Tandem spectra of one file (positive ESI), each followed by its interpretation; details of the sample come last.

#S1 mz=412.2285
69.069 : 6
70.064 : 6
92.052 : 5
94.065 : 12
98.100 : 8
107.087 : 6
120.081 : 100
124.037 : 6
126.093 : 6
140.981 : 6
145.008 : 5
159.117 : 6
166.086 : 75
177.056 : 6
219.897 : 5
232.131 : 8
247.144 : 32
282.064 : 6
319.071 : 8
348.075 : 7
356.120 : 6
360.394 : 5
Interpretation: Fragments with one fitting formula: 159.117 C12H15+, 120.081 C8H10N+, 94.065 C6H8N+, 70.064 C4H8N+, 69.069 C5H9+. Ranked ion formulas (unconfirmed): C21H35NO5P+ (score 0.12, explains 70%). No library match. RT 5.5 min.

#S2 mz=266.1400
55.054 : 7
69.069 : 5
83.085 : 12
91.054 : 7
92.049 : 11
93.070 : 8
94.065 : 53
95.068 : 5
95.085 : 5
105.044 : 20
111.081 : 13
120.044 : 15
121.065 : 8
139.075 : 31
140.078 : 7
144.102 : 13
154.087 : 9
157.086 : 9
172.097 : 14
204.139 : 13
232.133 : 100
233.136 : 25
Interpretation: Tentative composition C14H20NO4+. RT 5.5 min.
Peak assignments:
  204.139 C13H18NO+ (CH2O3 lost)
  172.097 C8H14NO3+ (C6H6O lost)
  157.086 C8H13O3+
  154.087 C8H12NO2+
  144.102 C7H14NO2+
  139.075 C8H11O2+
  121.065 C8H9O+
  120.044 C7H6NO+
  111.081 C7H11O+
  95.085 C7H11+
  94.065 C6H8N+
  93.070 C7H9+
  92.049 C6H6N+
  91.054 C7H7+
  83.085 C6H11+
  69.069 C5H9+
  55.054 C4H7+

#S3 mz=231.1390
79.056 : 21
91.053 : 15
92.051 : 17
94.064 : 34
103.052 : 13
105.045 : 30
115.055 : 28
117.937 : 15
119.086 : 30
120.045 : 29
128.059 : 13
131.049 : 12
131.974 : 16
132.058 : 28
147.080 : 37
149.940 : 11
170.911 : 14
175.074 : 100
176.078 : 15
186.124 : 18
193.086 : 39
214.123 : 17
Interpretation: Tentative composition C15H19O2+. Much of the strong signal is not assigned to this ion. RT 5.6 min.

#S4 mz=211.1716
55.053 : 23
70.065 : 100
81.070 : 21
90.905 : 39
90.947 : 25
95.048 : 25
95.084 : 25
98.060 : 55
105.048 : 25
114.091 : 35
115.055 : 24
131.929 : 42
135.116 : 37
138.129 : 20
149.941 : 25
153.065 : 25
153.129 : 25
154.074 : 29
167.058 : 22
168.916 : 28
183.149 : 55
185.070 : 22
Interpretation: No confident formula. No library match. RT 5.7 min.

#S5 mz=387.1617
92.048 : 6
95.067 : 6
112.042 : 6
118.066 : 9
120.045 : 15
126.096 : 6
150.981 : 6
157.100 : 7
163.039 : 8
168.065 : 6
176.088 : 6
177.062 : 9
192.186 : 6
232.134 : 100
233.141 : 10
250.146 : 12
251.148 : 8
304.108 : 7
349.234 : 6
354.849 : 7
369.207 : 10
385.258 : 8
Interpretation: No confident formula. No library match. RT 5.8 min.

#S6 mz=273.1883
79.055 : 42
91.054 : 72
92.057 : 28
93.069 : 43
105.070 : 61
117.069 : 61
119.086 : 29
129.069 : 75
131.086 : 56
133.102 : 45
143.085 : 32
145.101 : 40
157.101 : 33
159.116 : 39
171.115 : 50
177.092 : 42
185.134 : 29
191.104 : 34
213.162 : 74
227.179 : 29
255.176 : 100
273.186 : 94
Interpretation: The ion is C18H25O2+. RT 5.9 min.
Peak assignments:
  273.186 C18H25O2+ (precursor)
  227.179 C17H23+ (CH2O2 lost)
  213.162 C16H21+ (C2H4O2 lost)
  171.115 C13H15+
  159.116 C12H15+
  157.101 C12H13+
  145.101 C11H13+
  143.085 C11H11+
  131.086 C10H11+
  129.069 C10H9+
  117.069 C9H9+
  105.070 C8H9+
  93.069 C7H9+
  91.054 C7H7+
  79.055 C6H7+

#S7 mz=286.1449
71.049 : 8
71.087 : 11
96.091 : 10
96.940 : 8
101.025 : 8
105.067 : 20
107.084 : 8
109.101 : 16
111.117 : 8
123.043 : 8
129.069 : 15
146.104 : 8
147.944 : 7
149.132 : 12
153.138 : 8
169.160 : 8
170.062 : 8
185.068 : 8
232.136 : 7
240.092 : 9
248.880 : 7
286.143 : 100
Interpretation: The ion is C15H21NNaO3+. This ion alone may not settle the call. RT 5.9 min.

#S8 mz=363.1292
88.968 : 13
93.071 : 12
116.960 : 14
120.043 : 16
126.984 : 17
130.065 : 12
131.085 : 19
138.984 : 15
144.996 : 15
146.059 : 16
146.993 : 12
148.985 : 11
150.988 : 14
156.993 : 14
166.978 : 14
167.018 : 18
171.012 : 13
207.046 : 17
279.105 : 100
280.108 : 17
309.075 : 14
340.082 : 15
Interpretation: Fragments with one fitting formula: 131.085 C10H11+, 130.065 C9H8N+. No confident formula. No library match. RT 5.9 min.

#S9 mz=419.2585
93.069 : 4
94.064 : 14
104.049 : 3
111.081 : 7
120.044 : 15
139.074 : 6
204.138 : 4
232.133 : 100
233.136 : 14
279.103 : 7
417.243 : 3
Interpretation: Tentative composition C23H35N2O5+. RT 5.9 min.
Peak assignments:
  232.133 C14H18NO2+
  204.138 C13H18NO+
  120.044 C7H6NO+
  94.064 C6H8N+

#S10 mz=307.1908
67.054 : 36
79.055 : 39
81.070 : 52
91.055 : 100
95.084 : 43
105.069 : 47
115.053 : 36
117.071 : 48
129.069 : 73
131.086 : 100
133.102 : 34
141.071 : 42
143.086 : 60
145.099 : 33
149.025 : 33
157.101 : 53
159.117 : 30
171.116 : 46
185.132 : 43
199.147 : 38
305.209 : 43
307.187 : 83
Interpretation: Tentative composition C16H28NaO4+. RT 6.1 min.
Peak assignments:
  307.187 C16H28NaO4+ (precursor)
  199.147 C15H19+
  185.132 C14H17+
  171.116 C13H15+
  159.117 C12H15+
  157.101 C12H13+
  143.086 C11H11+
  133.102 C10H13+
  131.086 C10H11+
  129.069 C10H9+
  115.053 C9H7+
  105.069 C8H9+
  91.055 C7H7+
  81.070 C6H9+
  79.055 C6H7+
  67.054 C5H7+

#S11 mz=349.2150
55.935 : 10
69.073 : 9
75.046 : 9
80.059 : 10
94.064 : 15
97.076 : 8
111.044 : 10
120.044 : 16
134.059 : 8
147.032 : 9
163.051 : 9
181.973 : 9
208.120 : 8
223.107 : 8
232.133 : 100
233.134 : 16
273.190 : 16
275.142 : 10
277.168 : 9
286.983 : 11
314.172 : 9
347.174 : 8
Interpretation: Tentative composition C19H29N2O4+. RT 6.1 min.
Peak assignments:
  277.168 C19H21N2+ (H8O4 lost)
  232.133 C14H18NO2+
  223.107 C11H15N2O3+
  134.059 C8H8NO+
  120.044 C7H6NO+
  111.044 C6H7O2+
  97.076 C5H9N2+

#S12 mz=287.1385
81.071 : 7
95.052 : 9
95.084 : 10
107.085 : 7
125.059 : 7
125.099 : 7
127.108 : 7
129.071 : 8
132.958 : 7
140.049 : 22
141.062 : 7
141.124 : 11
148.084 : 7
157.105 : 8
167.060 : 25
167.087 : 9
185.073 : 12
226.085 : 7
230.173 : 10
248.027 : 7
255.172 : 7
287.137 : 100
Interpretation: Fragments with one fitting formula: 107.085 C8H11+. No confident formula. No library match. RT 6.2 min.

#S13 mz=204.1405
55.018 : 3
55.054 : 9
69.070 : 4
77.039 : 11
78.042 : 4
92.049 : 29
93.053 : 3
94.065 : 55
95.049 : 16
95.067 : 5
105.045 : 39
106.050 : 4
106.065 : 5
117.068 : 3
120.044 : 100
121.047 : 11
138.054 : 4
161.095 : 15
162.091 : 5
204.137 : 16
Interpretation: Ion C13H18NO+, likely [M+H]+ of C13H17NO; structure open. Likely class: Benzene and substituted derivatives. RT 6.3 min.
Peak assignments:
  204.137 C13H18NO+ (precursor)
  162.091 C10H12NO+ (C3H6 lost)
  161.095 C11H13O+ (C2H5N lost)
  120.044 C7H6NO+ (C6H12 lost)
  106.065 C7H8N+ (C6H10O lost)
  95.049 C6H7O+
  94.065 C6H8N+
  92.049 C6H6N+
  77.039 C6H5+
  55.054 C4H7+

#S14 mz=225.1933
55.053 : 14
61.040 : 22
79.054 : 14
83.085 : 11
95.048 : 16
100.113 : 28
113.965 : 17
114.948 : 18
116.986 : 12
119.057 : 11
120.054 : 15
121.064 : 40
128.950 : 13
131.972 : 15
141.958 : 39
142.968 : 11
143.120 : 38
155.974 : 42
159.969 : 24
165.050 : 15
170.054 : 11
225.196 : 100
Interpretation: Fragments with one fitting formula: 55.053 C4H7+. No confident formula. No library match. RT 6.3 min.

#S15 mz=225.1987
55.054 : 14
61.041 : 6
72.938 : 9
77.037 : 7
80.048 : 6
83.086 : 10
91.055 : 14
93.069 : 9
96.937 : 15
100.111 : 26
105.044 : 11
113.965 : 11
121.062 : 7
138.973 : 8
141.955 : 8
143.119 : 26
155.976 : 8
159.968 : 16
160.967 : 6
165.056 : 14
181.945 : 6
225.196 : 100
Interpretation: [M+H]+ of C13H24N2O; best candidate, uncertain: Dicyclohexylurea, O=C(NC1CCCCC1)NC1CCCCC1. RT 6.4 min.

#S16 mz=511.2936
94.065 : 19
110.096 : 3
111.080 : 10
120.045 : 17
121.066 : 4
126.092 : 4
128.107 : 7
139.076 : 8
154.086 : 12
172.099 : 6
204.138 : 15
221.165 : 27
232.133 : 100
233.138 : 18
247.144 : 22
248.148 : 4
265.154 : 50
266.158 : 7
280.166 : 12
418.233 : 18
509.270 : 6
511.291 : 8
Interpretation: Fragments with one fitting formula: 128.107 C7H14NO+, 94.065 C6H8N+. Ranked ion formulas (unconfirmed): C22H43N2O11+ (score 0.17, explains 97%). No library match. RT 6.5 min.

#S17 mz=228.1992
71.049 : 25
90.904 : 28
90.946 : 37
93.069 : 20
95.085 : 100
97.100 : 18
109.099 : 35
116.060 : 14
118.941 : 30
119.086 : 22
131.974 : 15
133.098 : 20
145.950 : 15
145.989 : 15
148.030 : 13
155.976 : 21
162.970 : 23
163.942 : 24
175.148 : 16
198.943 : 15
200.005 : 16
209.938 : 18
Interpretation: The ion is C13H26NO2+. This scan alone may not settle the call. Much of the strong signal is not assigned to this ion. RT 6.5 min.

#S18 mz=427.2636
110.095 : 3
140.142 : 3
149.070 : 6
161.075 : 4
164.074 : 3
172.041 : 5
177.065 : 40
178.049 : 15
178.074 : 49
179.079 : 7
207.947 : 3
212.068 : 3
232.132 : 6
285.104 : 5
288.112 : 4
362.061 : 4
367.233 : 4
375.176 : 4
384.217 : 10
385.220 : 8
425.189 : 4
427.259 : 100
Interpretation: Ion C25H35N2O4+, likely [M+H]+ of C25H34N2O4; structure open. Likely class: Isoindoles and derivatives. RT 6.6 min.
Peak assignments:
  427.259 C25H35N2O4+ (precursor)
  384.217 C23H30NO4+ (C2H5N lost)
  232.132 C14H18NO2+
  178.074 C9H10N2O2+•
  178.049 C9H8NO3+
  177.065 C9H9N2O2+
  149.070 C8H9N2O+
Candidates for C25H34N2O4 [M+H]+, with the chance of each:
  0.14 CC(=O)OC1CCC23Oc4c(c(O)cc5c4CNC5=N)CC2(C)C(C)CCC3C1(C)C
  0.05 CC(=O)OC1CCC2(C)C(CCC(C)C23Cc2c(O)cc4c(c2O3)C(N)=NC4)C1(C)C (in silico)
  0.03 CC(=O)OC1CCC2(C)C(CCC(C)C23Cc2c(O)cc4c(c2O3)CNC4=N)C1(C)C (in silico)
  0.78 none of these

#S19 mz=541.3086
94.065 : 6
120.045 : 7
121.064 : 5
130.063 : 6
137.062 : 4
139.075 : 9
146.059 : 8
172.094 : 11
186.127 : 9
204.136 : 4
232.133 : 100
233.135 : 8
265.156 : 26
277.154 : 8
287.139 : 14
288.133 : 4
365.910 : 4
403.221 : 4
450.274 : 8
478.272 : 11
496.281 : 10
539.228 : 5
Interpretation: Neutral losses: CH3NO to 496.281. Fragments with one fitting formula: 94.065 C6H8N+. No confident formula. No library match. RT 6.6 min.

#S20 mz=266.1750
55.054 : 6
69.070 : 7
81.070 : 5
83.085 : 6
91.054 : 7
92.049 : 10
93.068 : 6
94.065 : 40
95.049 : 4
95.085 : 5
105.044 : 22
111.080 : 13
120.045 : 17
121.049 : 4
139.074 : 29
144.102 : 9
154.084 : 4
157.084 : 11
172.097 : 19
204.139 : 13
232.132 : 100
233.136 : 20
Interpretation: The ion is C13H25NNaO3+. This ion alone may not settle the call. RT 6.6 min.

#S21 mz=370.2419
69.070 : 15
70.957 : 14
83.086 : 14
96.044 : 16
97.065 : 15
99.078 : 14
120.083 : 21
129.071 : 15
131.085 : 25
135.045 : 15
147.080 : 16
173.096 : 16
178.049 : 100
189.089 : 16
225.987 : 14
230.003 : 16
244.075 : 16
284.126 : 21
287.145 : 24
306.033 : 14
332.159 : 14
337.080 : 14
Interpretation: Tentative composition C23H32NO3+. Much of the strong signal is not assigned to this ion. RT 6.8 min.

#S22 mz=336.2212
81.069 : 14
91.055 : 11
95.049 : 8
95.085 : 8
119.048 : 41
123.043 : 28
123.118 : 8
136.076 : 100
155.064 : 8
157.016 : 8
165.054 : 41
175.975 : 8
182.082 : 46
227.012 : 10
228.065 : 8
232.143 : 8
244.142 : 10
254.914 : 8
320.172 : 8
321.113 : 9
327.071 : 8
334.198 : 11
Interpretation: [M+H]+ of C19H29NO4; probably C10:0 N-Acyl Tyrosine, CCCCCCCCCC(=O)NC(Cc1ccc(O)cc1)C(=O)O or a near isomer. Likely class: Carboxylic acids and derivatives. RT 6.8 min.
Peak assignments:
  182.082 C9H12NO3+
  165.054 C9H9O3+
  136.076 C8H10NO+
  123.043 C7H7O2+
  119.048 C8H7O+
  95.085 C7H11+
  95.049 C6H7O+
  91.055 C7H7+
  81.069 C6H9+
Candidates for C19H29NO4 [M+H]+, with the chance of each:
  0.43 C10:0 N-Acyl Tyrosine, CCCCCCCCCC(=O)NC(Cc1ccc(O)cc1)C(=O)O
  0.57 none of these

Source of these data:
Instrument: Xevo G2 Q-Tof
Run type: medium control
Treatment: SAHA (HDAC inhibitor)
Dataset: Stachybotrys at
Keywords: spirolactans
